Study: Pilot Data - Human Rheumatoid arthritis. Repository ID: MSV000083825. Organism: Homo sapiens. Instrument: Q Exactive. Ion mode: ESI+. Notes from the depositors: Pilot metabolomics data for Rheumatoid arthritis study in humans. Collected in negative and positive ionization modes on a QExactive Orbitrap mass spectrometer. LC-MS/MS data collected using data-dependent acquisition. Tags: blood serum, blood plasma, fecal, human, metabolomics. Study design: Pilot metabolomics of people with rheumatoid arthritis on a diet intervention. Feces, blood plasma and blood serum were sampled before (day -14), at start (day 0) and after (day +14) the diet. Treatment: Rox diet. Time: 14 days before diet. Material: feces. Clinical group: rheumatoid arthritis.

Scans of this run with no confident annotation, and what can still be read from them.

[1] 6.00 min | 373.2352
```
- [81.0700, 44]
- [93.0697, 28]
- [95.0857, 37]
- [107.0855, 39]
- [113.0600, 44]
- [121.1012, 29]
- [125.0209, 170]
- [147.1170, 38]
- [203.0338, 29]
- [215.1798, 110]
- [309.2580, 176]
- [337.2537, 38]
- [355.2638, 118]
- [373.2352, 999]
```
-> Ion formula probably C21H34NaO4+. A better scan would help confirm this.
Peaks:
  81.0700: C6H9+
  93.0697: C7H9+
  95.0857: C7H11+
  107.0855: C8H11+
  113.0600: C6H9O2+
  121.1012: C9H13+
  125.0209: C4H6NaO3+
  147.1170: C11H15+
  215.1798: C16H23+
  373.2352: C21H34NaO4+ precursor

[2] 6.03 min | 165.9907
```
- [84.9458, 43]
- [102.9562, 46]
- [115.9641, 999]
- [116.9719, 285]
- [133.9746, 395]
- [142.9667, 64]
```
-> Likely inorganic or metal-containing ion.

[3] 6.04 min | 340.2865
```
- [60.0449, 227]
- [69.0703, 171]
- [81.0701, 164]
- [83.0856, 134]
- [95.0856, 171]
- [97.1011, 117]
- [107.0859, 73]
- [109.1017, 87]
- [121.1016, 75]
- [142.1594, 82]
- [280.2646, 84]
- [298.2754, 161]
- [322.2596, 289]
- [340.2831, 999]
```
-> Precursor loses C2H2O to 298.2754, C2H4O2 to 280.2646. Small ions: 142.1594 C9H20N+, 121.1016 C9H13+, 109.1017 C8H13+, 107.0859 C8H11+, 97.1011 C7H13+, 95.0856 C7H11+, 83.0856 C6H11+, 81.0701 C6H9+, 69.0703 C5H9+, 60.0449 C2H6NO+.

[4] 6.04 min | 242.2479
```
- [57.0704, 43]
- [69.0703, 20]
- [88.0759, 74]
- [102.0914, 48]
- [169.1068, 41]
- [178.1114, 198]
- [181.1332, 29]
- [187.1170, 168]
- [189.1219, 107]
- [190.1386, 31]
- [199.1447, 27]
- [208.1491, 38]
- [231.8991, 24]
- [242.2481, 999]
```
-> The ion is C15H32NO+. A better scan would help confirm this.

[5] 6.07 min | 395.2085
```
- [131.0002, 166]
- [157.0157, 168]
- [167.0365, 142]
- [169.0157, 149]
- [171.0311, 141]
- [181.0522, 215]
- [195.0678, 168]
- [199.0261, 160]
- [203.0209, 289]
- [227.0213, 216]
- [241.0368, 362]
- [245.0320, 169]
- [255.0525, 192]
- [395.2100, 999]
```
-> Likely metal adduct ion.

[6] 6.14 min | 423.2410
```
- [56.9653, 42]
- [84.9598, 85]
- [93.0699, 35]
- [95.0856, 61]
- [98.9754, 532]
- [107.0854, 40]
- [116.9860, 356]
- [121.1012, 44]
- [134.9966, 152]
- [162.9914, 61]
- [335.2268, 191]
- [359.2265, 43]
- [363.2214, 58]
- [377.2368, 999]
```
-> Precursor loses CH2O2 to 377.2368. Small ions: 95.0856 C7H11+.

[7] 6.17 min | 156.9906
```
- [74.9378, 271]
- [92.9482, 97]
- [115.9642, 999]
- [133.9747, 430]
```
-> Likely inorganic or metal-containing ion.

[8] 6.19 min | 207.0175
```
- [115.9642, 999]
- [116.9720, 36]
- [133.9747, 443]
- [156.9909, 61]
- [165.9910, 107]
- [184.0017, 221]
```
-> Likely inorganic or metal-containing ion. A better scan would help confirm this.

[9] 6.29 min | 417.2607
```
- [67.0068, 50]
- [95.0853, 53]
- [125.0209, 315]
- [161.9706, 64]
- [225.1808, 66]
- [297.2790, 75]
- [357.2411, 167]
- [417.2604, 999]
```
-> Ion formula probably C23H38NaO5+.
Structure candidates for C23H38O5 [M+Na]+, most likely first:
  COC1CC2(CCC3(O2)C(C)CC(OC(C)=O)C2C(C)(C)CCCC23C)CO1 0.08
  CC(=O)OCC=C(C)CCC1OC1(CO)CCCC(C)C(=O)C=C(C)C(C)C 0.08
  COC(=O)CC(C)CCC1(C)C(C)CCC2(C)C1CC(OC(C)=O)C1OC12C (in silico) 0.03
  not listed 0.81
Peaks:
  95.0853: C7H11+
  125.0209: C4H6NaO3+
  297.2790: C19H37O2+
  357.2411: C21H34NaO3+
  417.2604: C23H38NaO5+ precursor

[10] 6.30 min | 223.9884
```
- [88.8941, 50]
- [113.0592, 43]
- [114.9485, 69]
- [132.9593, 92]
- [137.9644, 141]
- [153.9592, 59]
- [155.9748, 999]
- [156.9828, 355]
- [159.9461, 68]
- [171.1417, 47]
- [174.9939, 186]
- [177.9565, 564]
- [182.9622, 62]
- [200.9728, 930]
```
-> Likely inorganic or metal-containing ion.

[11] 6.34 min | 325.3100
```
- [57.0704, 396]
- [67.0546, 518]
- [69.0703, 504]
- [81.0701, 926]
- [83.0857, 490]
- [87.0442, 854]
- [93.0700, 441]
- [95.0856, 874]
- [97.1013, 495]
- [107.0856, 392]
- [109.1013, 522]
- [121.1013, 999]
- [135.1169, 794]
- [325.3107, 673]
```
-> A weak lead: FA 21:1, C21H40O2, [M+H]+.
Peaks:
  57.0704: C4H9+
  67.0546: C5H7+
  69.0703: C5H9+
  81.0701: C6H9+
  83.0857: C6H11+
  87.0442: C4H7O2+
  93.0700: C7H9+
  95.0856: C7H11+
  97.1013: C7H13+
  107.0856: C8H11+
  109.1013: C8H13+
  121.1013: C9H13+
  135.1169: C10H15+
  325.3107: C21H41O2+ precursor

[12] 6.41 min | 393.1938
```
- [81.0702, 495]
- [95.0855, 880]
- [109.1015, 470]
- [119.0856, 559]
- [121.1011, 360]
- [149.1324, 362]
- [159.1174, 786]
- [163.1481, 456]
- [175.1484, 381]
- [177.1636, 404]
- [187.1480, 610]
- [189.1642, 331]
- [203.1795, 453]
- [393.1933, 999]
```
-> Ranked ion formulas (unconfirmed): C18H33O7S+ (96% of fragment height). Small ions: 163.1481 C12H19+, 159.1174 C12H15+, 149.1324 C11H17+, 121.1011 C9H13+, 119.0856 C9H11+, 109.1015 C8H13+, 95.0855 C7H11+, 81.0702 C6H9+.

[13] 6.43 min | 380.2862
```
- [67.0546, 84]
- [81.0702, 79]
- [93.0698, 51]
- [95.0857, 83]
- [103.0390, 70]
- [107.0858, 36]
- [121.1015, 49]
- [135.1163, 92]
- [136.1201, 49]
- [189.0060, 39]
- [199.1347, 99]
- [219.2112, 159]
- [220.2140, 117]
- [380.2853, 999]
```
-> Small ions: 121.1015 C9H13+, 107.0858 C8H11+, 103.0390 C4H7O3+, 95.0857 C7H11+, 93.0698 C7H9+, 81.0702 C6H9+, 67.0546 C5H7+.

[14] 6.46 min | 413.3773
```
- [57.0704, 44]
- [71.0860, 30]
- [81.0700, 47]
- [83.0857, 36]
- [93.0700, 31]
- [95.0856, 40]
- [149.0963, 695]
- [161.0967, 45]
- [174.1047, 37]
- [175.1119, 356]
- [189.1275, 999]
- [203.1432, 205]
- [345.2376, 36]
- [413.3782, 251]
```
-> [M+H-H2O]+ of C29H50O2; a weak lead is alpha-Tocopherol, Cc1c(C)c2c(c(C)c1O)CCC(C)(CCCC(C)CCCC(C)CCCC(C)C)O2 or something close to it. Likely class: Prenol lipids.
Structure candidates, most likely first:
  alpha-Tocopherol, Cc1c(C)c2c(c(C)c1O)CCC(C)(CCCC(C)CCCC(C)CCCC(C)C)O2 as [M+H-H2O]+ 0.61
  2,5,7,8-tetramethyl-2-(4,8,12-trimethyltridecyl)chromene, Cc1cc(C)c2c(c1C)OC(C)(CCCC(C)CCCC(C)CCCC(C)C)C=C2 as [M+H]+ (in silico) 0.04
  2-hexadecyl-2,5,7,8-tetramethyl-3,4-dihydrochromen-6-ol, CCCCCCCCCCCCCCCCC1(C)CCc2c(C)c(O)c(C)c(C)c2O1 as [M+H-H2O]+ 0.03
  Cc1cc(C)c2c(c1C)OC(C)(CCCC(C)CCCC(C)CCCC(C)C)C(O)C2 as [M+H-H2O]+ 0.03
  Cc1c(C)c2c(c(C)c1O)CC(C)(CCCC(C)CCCC(C)CCCC(C)C)OC2 as [M+H-H2O]+ 0.03
  not listed 0.26
Peaks:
  57.0704: C4H9+
  81.0700: C6H9+
  149.0963: C10H13O+
  161.0967: C11H13O+
  175.1119: C12H15O+
  189.1275: C13H17O+
  203.1432: C14H19O+
  413.3782: C29H49O+ precursor

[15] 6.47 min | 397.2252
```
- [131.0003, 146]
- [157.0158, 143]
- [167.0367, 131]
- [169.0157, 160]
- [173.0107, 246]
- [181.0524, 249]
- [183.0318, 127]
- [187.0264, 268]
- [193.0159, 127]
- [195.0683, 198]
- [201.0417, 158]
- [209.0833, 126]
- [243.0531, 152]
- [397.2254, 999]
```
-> Likely calcium adduct ion: CaC18H35N3O4+.

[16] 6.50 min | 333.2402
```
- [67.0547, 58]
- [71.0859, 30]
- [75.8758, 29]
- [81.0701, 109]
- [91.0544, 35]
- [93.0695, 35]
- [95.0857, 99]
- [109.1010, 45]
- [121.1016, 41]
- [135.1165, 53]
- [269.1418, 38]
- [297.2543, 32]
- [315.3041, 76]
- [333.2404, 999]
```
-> A weak lead: FA 18:2;O methyl ester, C19H34O3, [M+Na]+. This ion alone may not settle the call.
Peaks:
  67.0547: C5H7+
  71.0859: C5H11+
  81.0701: C6H9+
  91.0544: C7H7+
  93.0695: C7H9+
  95.0857: C7H11+
  109.1010: C8H13+
  121.1016: C9H13+
  135.1165: C10H15+
  333.2404: C19H34NaO3+ precursor

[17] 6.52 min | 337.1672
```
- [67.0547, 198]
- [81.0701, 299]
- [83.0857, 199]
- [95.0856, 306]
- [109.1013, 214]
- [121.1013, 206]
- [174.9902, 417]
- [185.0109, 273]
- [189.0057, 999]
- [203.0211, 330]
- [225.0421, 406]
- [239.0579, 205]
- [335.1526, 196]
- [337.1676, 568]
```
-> Likely metal adduct ion. A better scan would help confirm this.

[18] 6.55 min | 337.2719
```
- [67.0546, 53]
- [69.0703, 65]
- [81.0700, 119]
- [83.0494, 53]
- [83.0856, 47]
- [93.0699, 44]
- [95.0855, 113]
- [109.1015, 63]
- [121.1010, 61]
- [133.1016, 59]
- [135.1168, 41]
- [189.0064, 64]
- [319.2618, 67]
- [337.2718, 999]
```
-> Precursor loses H2O to 319.2618. Small ions: 135.1168 C10H15+, 133.1016 C10H13+, 121.1010 C9H13+, 109.1015 C8H13+, 95.0855 C7H11+, 93.0699 C7H9+, 83.0856 C6H11+, 83.0494 C5H7O+, 81.0700 C6H9+, 69.0703 C5H9+, 67.0546 C5H7+.

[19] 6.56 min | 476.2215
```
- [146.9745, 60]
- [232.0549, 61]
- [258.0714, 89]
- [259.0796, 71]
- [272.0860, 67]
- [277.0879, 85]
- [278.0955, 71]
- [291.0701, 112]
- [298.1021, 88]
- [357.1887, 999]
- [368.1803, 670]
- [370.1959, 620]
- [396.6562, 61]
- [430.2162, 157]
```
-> Ranked ion formulas (unconfirmed): C24H34N3O5S+ (78% of fragment height). The first would be C24H33N3O5S as [M+H]+. If C24H34N3O5S+: fragments: 430.2162 C23H32N3O3S+, 370.1959 C21H28N3OS+, 357.1887 C22H29O2S+, 278.0955 C13H16N3O2S+, 272.0860 C14H14N3OS+, 259.0796 C15H15O2S+, 232.0549 C11H10N3OS+, 146.9745 C4H3O4S+. Precursor loses CH2O2 to 430.2162.

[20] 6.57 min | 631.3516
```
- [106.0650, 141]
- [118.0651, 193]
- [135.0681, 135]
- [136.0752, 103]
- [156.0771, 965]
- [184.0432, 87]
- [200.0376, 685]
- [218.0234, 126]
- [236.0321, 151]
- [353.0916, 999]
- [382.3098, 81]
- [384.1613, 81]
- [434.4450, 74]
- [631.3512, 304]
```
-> Small ions: 156.0771 C6H10N3O2+, 118.0651 C8H8N+, 106.0650 C7H8N+.

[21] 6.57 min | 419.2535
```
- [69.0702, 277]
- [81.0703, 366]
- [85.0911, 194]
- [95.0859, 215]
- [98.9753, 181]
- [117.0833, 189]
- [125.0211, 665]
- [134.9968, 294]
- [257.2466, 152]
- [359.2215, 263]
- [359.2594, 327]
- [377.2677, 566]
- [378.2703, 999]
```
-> Small ions: 95.0859 C7H11+, 81.0703 C6H9+, 69.0702 C5H9+.

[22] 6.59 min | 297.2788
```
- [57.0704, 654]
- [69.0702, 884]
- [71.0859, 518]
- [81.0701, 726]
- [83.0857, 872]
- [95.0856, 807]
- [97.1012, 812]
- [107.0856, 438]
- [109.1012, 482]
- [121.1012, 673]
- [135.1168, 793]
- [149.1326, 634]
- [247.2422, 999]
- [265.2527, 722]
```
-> A weak lead: FA 18:1 methyl ester, C19H36O2, [M+H]+.
Peaks:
  57.0704: C4H9+
  69.0702: C5H9+
  71.0859: C5H11+
  81.0701: C6H9+
  83.0857: C6H11+
  95.0856: C7H11+
  97.1012: C7H13+
  107.0856: C8H11+
  109.1012: C8H13+
  121.1012: C9H13+
  135.1168: C10H15+
  149.1326: C11H17+
  247.2422: C18H31+
  265.2527: C18H33O+

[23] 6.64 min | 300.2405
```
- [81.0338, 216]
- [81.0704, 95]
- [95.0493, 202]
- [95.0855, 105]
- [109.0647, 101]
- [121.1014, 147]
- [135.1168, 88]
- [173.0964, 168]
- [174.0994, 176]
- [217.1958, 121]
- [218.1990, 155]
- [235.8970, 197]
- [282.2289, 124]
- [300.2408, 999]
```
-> Small ions: 135.1168 C10H15+, 121.1014 C9H13+, 95.0855 C7H11+, 95.0493 C6H7O+, 81.0704 C6H9+, 81.0338 C5H5O+.

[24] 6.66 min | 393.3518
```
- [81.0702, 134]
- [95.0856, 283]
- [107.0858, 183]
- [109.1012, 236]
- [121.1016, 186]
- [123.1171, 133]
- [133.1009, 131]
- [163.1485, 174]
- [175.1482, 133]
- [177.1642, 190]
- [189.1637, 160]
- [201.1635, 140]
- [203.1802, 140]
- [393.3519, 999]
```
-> Ion formula probably C29H45+.
Peaks:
  81.0702: C6H9+
  95.0856: C7H11+
  107.0858: C8H11+
  109.1012: C8H13+
  121.1016: C9H13+
  123.1171: C9H15+
  133.1009: C10H13+
  163.1485: C12H19+
  175.1482: C13H19+
  177.1642: C13H21+
  189.1637: C14H21+
  201.1635: C15H21+
  203.1802: C15H23+
  393.3519: C29H45+ precursor

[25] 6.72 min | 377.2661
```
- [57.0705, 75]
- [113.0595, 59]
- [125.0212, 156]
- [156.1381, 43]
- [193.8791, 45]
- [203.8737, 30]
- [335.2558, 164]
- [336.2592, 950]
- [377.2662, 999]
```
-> Precursor loses C2H2O to 335.2558. Small ions: 113.0595 C6H9O2+.

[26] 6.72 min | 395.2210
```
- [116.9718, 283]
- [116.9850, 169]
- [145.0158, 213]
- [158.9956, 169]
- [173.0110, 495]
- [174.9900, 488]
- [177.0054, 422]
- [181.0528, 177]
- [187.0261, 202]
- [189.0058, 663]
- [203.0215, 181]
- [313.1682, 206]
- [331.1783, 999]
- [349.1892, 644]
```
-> No confident match or formula.

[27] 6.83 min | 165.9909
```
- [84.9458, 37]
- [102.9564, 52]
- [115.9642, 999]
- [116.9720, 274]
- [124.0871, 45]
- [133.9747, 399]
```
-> Likely inorganic or metal-containing ion.

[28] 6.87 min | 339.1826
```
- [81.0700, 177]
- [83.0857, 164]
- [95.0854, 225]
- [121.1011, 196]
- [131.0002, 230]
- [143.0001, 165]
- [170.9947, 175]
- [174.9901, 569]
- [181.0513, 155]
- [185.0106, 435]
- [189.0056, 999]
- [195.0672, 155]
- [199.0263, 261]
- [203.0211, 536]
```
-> Small ions: 121.1011 C9H13+, 95.0854 C7H11+, 83.0857 C6H11+, 81.0700 C6H9+.

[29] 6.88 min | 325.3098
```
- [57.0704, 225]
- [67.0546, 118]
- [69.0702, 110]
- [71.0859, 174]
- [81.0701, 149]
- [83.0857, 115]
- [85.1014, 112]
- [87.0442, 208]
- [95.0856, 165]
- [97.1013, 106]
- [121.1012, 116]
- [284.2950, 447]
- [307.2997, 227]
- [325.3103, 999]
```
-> The ion is C21H41O2+.
Peaks:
  57.0704: C4H9+
  67.0546: C5H7+
  69.0702: C5H9+
  71.0859: C5H11+
  81.0701: C6H9+
  83.0857: C6H11+
  85.1014: C6H13+
  87.0442: C4H7O2+
  95.0856: C7H11+
  97.1013: C7H13+
  121.1012: C9H13+
  307.2997: C21H39O+
  325.3103: C21H41O2+ precursor
